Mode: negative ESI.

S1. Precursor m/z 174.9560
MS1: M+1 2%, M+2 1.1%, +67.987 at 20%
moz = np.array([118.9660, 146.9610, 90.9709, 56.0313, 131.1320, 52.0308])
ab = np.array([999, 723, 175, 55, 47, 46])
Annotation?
Likely calcium adduct ion: CaC3H3O6-. It comes off at 4.4 min. Collision energy 35.

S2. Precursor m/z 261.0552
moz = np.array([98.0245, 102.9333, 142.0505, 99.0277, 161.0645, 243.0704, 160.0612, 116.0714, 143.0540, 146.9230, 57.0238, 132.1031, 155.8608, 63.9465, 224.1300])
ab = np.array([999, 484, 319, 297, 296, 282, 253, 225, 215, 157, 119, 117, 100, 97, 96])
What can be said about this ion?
C9H13N2O5S-; most likely C9H14N2O5S as [M-H]-. No structure assigned. Class: Carboxylic acids and derivatives. A better scan would help confirm this. The spectrum may be mixed. It comes off at 4.4 min. Collision energy 35.
Structure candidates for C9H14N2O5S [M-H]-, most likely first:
  O=C(O)CNC(=O)C1CCSCC(C(=O)O)N1 (in silico): 0.12
  2-(1,3-thiazolidine-4-carbonylamino)pentanedioic acid, O=C(O)CCC(NC(=O)C1CSCN1)C(=O)O: 0.03
  none of these: 0.85
Peak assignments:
  161.0645 C7H13O2S- loss of C2N2O3
  160.0612 C6H10NO4- loss of C3H3NOS
  143.0540 C7H11OS- loss of C2H2N2O4
  142.0505 C6H8NO3- loss of C3H5NO2S
  116.0714 C5H10NO2- loss of C4H3NO3S
  98.0245 C4H4NO2- loss of C5H9NO3S

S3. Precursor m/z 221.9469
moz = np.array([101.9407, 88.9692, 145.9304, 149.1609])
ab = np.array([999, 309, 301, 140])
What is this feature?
Reads as metal adduct ion. It comes off at 4.4 min. Collision energy 35.

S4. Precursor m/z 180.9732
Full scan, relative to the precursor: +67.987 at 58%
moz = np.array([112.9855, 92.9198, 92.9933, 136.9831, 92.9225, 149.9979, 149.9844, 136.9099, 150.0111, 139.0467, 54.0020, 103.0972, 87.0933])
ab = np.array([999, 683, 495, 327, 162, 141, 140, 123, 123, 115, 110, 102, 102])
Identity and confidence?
Reads as inorganic or metal-containing ion. It comes off at 4.4 min. Collision energy 35.

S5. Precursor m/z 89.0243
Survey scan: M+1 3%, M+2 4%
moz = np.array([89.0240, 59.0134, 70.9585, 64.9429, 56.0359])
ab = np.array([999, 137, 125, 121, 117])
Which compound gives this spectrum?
Tentative composition C3H5O3-. It comes off at 4.4 min. Collision energy 35.

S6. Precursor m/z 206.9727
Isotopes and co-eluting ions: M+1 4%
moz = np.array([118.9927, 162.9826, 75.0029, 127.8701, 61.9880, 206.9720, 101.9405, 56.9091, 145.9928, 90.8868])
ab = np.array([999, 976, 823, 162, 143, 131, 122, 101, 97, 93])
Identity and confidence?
Reads as inorganic or metal-containing ion. It comes off at 4.4 min. Collision energy 35.

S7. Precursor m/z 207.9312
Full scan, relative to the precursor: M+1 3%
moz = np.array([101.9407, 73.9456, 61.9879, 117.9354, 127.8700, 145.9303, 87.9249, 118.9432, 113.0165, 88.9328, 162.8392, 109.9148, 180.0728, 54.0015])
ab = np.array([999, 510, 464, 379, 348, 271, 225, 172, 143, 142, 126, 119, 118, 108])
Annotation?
Reads as inorganic or metal-containing ion. It comes off at 4.4 min. Collision energy 35.

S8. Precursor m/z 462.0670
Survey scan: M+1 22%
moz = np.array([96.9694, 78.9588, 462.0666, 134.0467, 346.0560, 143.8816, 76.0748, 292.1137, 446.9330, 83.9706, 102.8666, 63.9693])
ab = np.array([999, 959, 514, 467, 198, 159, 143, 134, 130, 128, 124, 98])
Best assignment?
[M-H]- of C14H18N5O11P, probably N(6)-(1,2-dicarboxyethyl)-AMP, O=C(O)CC(Nc1ncnc2c1ncn2C1OC(COP(=O)(O)O)C(O)C1O)C(=O)O. Class: Purine nucleotides. It comes off at 4.4 min. Collision energy 35.
Structure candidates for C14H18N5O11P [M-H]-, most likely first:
  N(6)-(1,2-dicarboxyethyl)-AMP, O=C(O)CC(Nc1ncnc2c1ncn2C1OC(COP(=O)(O)O)C(O)C1O)C(=O)O: 0.89
  none of these: 0.11
Peak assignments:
  462.0666 precursor
  346.0560 C10H13N5O7P- loss of C4H4O4
  134.0467 C5H4N5- deprotonated adenine
  96.9694 H2O4P- dihydrogen phosphate
  78.9588 O3P- metaphosphate

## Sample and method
Source: Vibrio cholerae
Instrument: Thermo Fusion Orbitrap
Material: bacterial cells
Strain: N16961 background
Method: rp neg
Genotype: wild type
Run details: sample source: Bacterial origin
Data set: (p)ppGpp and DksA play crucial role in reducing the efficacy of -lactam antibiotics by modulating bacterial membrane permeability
